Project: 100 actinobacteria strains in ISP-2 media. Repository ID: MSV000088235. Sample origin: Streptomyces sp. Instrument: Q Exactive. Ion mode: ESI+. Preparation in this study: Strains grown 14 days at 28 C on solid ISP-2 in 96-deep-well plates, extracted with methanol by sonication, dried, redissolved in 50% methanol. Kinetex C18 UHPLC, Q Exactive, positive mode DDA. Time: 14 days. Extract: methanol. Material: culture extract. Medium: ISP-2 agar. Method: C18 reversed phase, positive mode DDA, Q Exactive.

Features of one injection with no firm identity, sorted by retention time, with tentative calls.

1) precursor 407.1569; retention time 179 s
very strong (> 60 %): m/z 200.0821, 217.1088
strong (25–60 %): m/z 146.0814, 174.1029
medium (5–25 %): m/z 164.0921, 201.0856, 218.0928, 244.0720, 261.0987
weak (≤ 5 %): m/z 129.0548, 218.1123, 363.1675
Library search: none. Candidate ion formulas, none certain: C18H23N4O7+ (88% of fragment height). Mass differences fit C6H10O4 to 261.0987. Small ions: 146.0814 C6H12NO3+.

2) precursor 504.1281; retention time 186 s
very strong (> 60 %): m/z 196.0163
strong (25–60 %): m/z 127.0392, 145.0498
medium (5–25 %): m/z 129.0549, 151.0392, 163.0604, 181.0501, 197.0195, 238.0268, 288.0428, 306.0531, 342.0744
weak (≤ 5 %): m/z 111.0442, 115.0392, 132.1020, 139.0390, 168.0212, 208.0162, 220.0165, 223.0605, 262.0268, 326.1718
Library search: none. Candidate ion formulas, none certain: C27H22NO9+ (96% of fragment height). Mass differences fit C6H10O5 to 342.0744. Small ions: 129.0549 C6H9O3+, 127.0392 C6H7O3+.

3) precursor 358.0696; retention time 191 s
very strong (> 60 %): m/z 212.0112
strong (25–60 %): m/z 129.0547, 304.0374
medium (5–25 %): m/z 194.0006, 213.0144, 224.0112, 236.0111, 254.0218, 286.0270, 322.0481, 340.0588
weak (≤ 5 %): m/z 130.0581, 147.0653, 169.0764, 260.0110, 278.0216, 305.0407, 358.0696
Best ion formula, uncertain: C15H17ClNO7+. Estimated probability 0.61.
Peaks: 358.0696: precursor; 340.0588: C15H15ClNO6+ (loss of H2O); 322.0481: C15H13ClNO5+ (loss of 2 H2O); 304.0374: C15H11ClNO4+ (loss of 3 H2O); 286.0270: C15H9ClNO3+ (loss of H8O4); 254.0218: C11H9ClNO4+; 236.0111: C11H7ClNO3+; 224.0112: C10H7ClNO3+; 212.0112: C9H7ClNO3+; 194.0006: C9H5ClNO2+; 129.0547: C6H9O3+
